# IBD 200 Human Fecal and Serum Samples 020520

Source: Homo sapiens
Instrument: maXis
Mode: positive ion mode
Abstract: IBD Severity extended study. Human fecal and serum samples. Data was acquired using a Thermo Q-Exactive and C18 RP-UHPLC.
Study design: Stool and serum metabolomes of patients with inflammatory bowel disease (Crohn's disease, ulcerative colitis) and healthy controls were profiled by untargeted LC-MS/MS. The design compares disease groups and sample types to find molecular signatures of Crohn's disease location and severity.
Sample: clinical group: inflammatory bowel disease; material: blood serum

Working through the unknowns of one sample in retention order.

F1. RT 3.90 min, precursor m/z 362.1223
peaks = [(91.0531,0.08,"C7H7+"),(93.0683,0.06,"C7H9+"),(103.0505,0.06,"C3H7N2O2+"),(120.0791,1.00,"C8H10N+"),(121.0849,0.11),(134.0457,0.15,"C4H8NO4+"),(136.0750,0.39,"C8H10NO+ from *c1ncc(C)c(OC)c1C"),(137.0796,0.06),(149.0698,0.68,"C8H9N2O+ from *c1nc2ccc(OC)cc2[nH]1"),(150.0900,0.79,"C9H12NO+ from *Cc1ncc(C)c(OC)c1C"),(151.0980,0.26),(163.0505,0.09,"C8H7N2O2+"),(166.0840,0.34,"C4H12N3O4+"),(168.1011,0.29,"C9H14NO2+"),(169.0960,0.06,"C8H13N2O2+"),(195.0227,0.24),(233.0160,0.07),(268.1081,0.22),(283.1304,0.24),(298.1569,0.17,"C17H20N3O2+"),(303.1098,0.06)]
ID: [M+H]+ of C17H19N3O4S, probably Omeprazole sulfone, COc1ccc2nc(S(=O)(=O)Cc3ncc(C)c(OC)c3C)[nH]c2c1. Class: Benzimidazoles. Estimated probability 0.90.
Chance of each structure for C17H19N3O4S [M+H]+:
  Omeprazole sulfone, COc1ccc2nc(S(=O)(=O)Cc3ncc(C)c(OC)c3C)[nH]c2c1: 90%
  not listed: 10%

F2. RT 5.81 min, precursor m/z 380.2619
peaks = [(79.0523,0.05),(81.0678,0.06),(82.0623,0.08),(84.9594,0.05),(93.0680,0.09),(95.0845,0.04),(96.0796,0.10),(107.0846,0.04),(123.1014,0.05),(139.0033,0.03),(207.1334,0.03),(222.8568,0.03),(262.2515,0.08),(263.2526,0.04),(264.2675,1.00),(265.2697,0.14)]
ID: Probably SPBP 18:1;O2, C18H38NO5P, as [M+H]+.

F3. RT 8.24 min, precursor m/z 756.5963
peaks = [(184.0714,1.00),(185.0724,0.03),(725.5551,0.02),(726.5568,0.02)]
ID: Tentative composition C43H83NO7P+. Estimated probability 0.64.

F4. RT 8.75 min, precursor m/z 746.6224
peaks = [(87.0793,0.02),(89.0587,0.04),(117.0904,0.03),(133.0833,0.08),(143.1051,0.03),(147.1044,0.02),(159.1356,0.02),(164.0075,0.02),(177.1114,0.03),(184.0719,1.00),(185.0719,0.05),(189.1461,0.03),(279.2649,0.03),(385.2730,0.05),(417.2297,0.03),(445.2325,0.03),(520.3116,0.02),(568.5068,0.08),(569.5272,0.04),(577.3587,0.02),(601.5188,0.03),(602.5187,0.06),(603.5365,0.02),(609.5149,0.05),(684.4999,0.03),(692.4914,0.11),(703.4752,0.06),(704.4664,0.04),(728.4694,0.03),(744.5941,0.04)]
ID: Tentative composition C41H85N3O6P+. This ion alone may not settle the call. Estimated probability 0.51.

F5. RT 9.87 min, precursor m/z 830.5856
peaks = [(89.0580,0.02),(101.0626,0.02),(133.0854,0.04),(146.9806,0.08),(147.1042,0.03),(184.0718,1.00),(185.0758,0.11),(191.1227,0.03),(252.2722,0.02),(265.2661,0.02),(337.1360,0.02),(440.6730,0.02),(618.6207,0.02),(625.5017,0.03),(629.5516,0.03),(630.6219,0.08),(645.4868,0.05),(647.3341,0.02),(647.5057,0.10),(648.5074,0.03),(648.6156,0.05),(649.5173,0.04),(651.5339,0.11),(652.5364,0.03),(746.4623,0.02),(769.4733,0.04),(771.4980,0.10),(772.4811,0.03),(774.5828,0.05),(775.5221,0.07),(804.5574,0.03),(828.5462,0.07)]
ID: Tentative composition C45H85NO10P+.

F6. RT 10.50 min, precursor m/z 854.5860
peaks = [(89.0569,0.06),(133.0862,0.09),(147.0985,0.06),(184.0717,1.00),(185.0723,0.07),(304.1420,0.06),(355.0722,0.08),(520.3008,0.06,"C25H47NO8P+"),(834.6002,0.06),(850.6271,0.07)]
ID: A weak lead: PS 41:4, C47H84NO10P, [M+H]+. Estimated probability 0.59.

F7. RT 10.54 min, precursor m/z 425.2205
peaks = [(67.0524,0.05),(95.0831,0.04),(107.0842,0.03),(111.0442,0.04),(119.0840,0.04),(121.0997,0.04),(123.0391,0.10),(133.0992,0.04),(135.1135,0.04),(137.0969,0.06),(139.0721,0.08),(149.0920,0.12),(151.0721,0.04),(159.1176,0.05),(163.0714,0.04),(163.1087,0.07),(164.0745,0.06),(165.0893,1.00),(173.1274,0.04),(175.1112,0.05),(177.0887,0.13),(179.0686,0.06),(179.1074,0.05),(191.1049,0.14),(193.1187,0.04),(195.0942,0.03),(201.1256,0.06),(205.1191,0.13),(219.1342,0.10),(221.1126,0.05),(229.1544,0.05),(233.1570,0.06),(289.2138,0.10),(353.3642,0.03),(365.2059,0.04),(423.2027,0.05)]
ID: Reads as siloxane background ion. This scan alone may not settle the call. Estimated probability 0.93.
